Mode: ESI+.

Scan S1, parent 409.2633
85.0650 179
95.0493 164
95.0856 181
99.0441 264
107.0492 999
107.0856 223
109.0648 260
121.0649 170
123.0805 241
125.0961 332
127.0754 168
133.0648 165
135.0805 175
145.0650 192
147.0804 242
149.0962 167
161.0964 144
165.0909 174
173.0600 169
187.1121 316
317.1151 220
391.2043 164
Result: Low-mass fragments fit 107.0856 C8H11+, 95.0856 C7H11+. Ranked ion formulas (unconfirmed): C20H41O6S+, score 0.10. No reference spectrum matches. Eluted at 193 s.

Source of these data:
Organism or sample type: Homo sapiens
Instrument: Q Exactive
Clinical group: healthy
Extract: ethanol-water (9:1)
Method: C18 positive ESI, Q Exactive
Material: vagina
Title: Amerindians UrbanizationGradient
Repository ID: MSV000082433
